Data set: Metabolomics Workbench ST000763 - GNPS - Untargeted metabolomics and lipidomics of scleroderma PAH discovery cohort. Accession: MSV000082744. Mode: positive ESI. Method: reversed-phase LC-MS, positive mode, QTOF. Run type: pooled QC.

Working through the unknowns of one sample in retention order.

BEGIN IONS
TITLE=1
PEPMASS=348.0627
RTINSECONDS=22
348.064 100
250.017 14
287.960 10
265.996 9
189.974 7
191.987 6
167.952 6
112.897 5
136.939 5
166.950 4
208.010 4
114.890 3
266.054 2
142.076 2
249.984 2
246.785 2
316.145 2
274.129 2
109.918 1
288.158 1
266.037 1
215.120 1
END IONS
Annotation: Ion formula probably C18H15KNO4+. Another ion of the same compound would help confirm this.

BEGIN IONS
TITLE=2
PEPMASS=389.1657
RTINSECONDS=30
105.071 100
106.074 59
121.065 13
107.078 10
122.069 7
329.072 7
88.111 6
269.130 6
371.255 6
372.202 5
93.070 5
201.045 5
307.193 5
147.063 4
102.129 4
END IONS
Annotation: Fragments with one fitting formula: 121.065 C8H9O+, 93.070 C7H9+, 88.111 C5H14N+.

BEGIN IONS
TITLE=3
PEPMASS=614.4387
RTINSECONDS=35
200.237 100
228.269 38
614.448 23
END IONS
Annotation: Candidate ion formulas, none certain: C37H60NO6+ (score 0.18, explains 71%).

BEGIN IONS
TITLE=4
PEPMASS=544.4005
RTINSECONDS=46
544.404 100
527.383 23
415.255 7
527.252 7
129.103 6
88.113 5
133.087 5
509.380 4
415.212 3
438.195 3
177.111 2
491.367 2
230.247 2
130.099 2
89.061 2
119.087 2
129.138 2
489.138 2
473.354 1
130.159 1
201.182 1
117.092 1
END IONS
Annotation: Fragments with one fitting formula: 130.159 C8H20N+, 129.138 C7H17N2+, 129.103 C6H13N2O+, 117.092 C6H13O2+, 89.061 C4H9O2+, 88.113 C5H14N+.

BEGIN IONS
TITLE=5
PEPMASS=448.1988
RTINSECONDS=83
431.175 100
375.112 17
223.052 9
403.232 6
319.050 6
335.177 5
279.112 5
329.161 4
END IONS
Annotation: Candidate ion formulas, none certain: C23H31ClN3O4+ (score 0.22, explains 93%).

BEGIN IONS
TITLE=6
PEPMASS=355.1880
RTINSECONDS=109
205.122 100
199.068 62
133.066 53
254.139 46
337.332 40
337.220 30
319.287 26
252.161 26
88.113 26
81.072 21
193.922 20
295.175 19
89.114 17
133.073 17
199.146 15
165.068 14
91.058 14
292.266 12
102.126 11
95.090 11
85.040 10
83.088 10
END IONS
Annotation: Ion formula probably C20H28NaO4+.

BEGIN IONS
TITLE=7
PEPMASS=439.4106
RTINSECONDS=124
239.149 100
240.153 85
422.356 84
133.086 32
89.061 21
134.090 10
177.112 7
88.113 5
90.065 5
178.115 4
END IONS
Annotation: Ion formula probably C23H55N2O5+. Another ion of the same compound would help confirm this.

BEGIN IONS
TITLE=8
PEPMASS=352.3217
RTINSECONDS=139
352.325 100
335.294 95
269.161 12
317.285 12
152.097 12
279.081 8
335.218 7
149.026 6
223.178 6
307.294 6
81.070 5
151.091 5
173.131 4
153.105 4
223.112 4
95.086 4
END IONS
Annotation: Candidate ion formulas, none certain: C22H42NO2+ (score 0.74, explains 36%). The first would be C22H41NO2 as [M+H]+. Assuming C22H42NO2+: peaks explained: 335.294 C22H39O2+, 317.285 C22H37O+, 95.086 C7H11+, 81.070 C6H9+. Losses from the precursor: H2O + NH3 to 317.285.

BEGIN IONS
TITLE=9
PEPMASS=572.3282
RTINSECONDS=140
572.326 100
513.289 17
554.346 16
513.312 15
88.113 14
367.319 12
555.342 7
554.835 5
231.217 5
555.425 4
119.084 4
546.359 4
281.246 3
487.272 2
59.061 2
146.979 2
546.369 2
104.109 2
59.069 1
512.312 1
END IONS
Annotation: Fragments with one fitting formula: 88.113 C5H14N+, 59.061 C2H7N2+.

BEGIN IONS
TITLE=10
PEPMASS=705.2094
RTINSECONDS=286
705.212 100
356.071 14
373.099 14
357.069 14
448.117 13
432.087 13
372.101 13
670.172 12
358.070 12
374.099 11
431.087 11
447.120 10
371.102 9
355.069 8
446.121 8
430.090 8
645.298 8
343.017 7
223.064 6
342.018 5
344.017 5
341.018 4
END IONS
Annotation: Losses from the precursor: H2O + NH3 to 670.172.

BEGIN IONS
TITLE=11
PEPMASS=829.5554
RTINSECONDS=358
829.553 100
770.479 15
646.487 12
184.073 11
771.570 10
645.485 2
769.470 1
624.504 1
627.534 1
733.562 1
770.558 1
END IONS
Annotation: Ion formula probably C46H80NNaO8P+. What was isolated is the M+1 isotope of that ion.

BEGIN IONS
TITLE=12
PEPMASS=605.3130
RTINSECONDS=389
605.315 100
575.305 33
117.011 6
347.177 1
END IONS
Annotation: Candidate ion formulas, none certain: C33H51O6P2+ (score 0.10, explains 94%). Losses from the precursor: CH2O to 575.305.

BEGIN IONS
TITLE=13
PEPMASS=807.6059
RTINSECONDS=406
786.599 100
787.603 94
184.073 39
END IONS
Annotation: Ion formula probably C47H85NO7P+. What was isolated is the M+1 isotope of that ion.

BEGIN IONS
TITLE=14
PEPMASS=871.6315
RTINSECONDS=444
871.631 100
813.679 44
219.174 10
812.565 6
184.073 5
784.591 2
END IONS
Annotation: Ion formula probably C50H90NNaO7P+. What was isolated is the M+1 isotope of that ion.

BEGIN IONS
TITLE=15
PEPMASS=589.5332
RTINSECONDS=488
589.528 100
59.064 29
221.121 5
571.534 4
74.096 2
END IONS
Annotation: Ion formula probably C37H69N2O3+. Another ion of the same compound would help confirm this.

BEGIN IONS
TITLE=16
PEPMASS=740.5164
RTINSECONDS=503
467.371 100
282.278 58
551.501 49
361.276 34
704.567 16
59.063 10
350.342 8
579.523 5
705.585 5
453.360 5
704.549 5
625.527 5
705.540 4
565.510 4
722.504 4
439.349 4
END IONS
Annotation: Ion C41H75NO8P+, likely [M+H]+ of C41H74NO8P; structure open.
Peak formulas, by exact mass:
  551.501 = C35H67O4+
  467.371 = C28H51O5+
  361.276 = C23H37O3+
  350.342 = C23H44NO+
  282.278 = C18H36NO+
Chance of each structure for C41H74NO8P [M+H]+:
  CCC=CCC=CCC=CCC=CCCCCCCC(=O)OCC(O)COP(=O)(O)OCCNC(=O)CCCCCCCCCCCCCCC, p=52%
  other, p=48%

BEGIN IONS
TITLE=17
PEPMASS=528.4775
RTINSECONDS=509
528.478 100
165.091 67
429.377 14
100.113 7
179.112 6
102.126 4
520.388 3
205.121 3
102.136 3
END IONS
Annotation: Candidate ion formulas, none certain: C35H62NO2+ (score 0.84, explains 45%). The first would be C35H61NO2 as [M+H]+. Assuming C35H62NO2+: fragment formulas: 205.121 C13H17O2+, 165.091 C10H13O2+, 100.113 C6H14N+.

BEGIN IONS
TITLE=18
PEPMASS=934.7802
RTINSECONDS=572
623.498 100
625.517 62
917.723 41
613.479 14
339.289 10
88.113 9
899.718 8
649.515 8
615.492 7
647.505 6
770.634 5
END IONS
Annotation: Ion formula probably C58H105NNaO6+. Another ion of the same compound would help confirm this.
Peak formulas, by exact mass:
  649.515 = C41H70NaO4+
  647.505 = C41H68NaO4+
  623.498 = C39H68NaO4+
  613.479 = C37H66NaO5+

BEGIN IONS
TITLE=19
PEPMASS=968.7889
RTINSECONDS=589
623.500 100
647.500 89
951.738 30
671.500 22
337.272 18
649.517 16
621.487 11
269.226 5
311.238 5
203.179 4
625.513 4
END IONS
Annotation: Ion formula probably C58H107NNaO8+. Another ion of the same compound would help confirm this.
Peak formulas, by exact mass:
  649.517 = C41H70NaO4+
  623.500 = C39H68NaO4+
  621.487 = C39H66NaO4+
  311.238 = C22H31O+
  269.226 = C20H29+
  203.179 = C15H23+

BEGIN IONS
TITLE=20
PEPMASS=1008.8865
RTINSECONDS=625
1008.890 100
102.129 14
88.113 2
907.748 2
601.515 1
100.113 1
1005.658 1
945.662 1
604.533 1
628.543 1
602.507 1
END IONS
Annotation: Fragments with one fitting formula: 102.129 C6H16N+, 100.113 C6H14N+.

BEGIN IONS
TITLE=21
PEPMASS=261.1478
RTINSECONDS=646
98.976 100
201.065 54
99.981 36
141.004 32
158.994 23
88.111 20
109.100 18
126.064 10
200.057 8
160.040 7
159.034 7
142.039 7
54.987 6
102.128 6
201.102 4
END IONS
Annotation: Fragments with one fitting formula: 109.100 C8H13+, 102.128 C6H16N+.

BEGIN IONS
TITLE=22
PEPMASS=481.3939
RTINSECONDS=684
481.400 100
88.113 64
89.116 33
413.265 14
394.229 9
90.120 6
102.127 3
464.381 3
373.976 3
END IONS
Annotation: Fragments with one fitting formula: 102.127 C6H16N+, 88.113 C5H14N+.

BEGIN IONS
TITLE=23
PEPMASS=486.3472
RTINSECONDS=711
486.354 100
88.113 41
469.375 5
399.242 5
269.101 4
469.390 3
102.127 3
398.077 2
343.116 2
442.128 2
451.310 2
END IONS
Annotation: Fragments with one fitting formula: 102.127 C6H16N+, 88.113 C5H14N+.
